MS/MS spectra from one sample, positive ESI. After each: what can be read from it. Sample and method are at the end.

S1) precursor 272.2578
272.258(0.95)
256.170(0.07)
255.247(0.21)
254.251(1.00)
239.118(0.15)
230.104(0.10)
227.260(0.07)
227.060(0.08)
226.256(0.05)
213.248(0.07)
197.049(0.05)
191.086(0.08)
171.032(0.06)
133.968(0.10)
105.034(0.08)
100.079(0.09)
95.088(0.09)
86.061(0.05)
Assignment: Composition C16H34NO2+; not identified further. This scan alone may not settle the call. Retention 5.0 min.

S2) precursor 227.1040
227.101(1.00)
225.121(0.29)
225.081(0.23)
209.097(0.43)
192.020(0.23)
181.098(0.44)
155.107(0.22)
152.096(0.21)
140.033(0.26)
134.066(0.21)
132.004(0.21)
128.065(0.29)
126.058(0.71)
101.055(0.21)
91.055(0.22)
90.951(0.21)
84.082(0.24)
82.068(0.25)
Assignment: Tentative composition C10H15N2O4+. This scan alone may not settle the call. Retention 0.5 min.

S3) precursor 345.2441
343.128(0.32)
327.232(0.29) [C22H31O2+ (H2O lost)]
325.219(0.24)
307.203(0.31)
297.226(0.16)
269.192(0.23) [C19H25O+ (C3H8O2 lost)]
173.097(0.71) [C12H13O+]
161.093(0.15)
159.119(0.15)
149.132(0.16) [C11H17+]
148.079(0.15)
147.081(0.32) [C10H11O+]
135.117(0.76) [C10H15+]
133.103(0.17)
121.064(1.00) [C8H9O+]
119.087(0.24)
109.081(0.14)
95.087(0.18)
Assignment: Tentative composition C22H33O3+. Estimated probability 0.80. Retention 5.0 min.
Possible structures for C22H32O3 [M+H]+ (probability): CC(CO)C1CCC2C3C(O)CC4=CC(=O)C=CC4(C)C3CCC12C, p=0.10; CC(CO)C1CC(O)C2C3CCC4=CC(=O)C=CC4(C)C3CCC12C, p=0.08; CC(CO)C1CCC2C3CCC4=CC(=O)C=CC4(C)C3C(O)CC12C, p=0.06; none of these, p=0.76

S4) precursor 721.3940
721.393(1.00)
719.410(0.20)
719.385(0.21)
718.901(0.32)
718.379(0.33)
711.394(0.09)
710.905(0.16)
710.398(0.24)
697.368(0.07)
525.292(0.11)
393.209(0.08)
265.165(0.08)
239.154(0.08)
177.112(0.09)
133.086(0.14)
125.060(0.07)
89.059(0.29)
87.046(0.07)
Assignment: Low-mass fragments fit 133.086 C6H13O3+, 125.060 C7H9O2+, 89.059 C4H9O2+. Commonly read as 133.086 (polyethylene glycol unit), 89.059 (polyethylene glycol unit), though other structures fit. Retention 3.4 min.

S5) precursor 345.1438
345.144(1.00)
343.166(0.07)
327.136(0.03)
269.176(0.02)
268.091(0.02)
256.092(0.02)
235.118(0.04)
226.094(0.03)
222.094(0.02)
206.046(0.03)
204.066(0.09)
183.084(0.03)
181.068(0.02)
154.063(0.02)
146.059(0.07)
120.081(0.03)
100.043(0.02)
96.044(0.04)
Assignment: Low-mass fragments fit 120.081 C8H10N+. Commonly read as 120.081 (phenylalanine immonium), though other structures fit. Retention 2.7 min.

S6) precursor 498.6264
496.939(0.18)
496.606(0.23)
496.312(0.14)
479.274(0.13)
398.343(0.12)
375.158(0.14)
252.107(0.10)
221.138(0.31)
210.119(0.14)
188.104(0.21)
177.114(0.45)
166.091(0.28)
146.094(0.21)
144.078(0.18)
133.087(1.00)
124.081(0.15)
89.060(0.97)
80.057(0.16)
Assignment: Low-mass fragments fit 133.087 C6H13O3+, 89.060 C4H9O2+. Commonly read as 133.087 (polyethylene glycol unit), 89.060 (polyethylene glycol unit), though other structures fit. Retention 3.7 min.

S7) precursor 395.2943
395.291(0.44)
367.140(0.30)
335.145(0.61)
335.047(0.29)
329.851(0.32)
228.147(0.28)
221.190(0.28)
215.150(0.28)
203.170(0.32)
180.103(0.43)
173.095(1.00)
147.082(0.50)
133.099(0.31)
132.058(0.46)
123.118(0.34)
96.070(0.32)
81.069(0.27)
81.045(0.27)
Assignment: Low-mass fragments fit 81.045 C4H5N2+. Retention 4.8 min.

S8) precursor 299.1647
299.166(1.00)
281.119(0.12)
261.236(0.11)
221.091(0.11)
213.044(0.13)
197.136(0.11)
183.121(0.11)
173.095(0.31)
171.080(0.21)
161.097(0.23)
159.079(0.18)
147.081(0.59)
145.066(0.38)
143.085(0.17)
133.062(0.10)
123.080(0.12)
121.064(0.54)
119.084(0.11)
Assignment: Composition C19H23O3+; not identified further. Retention 3.7 min.

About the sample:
Organism: Homo sapiens
Instrument: maXis impact HD
Preparation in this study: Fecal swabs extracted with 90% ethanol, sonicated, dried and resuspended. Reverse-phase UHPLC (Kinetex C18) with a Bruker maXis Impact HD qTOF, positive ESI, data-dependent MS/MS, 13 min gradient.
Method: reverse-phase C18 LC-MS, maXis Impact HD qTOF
Material: stool (fecal swab)
Extract: 90% ethanol-water
Project: American Gut Phase 1 - Metabolomics
MassIVE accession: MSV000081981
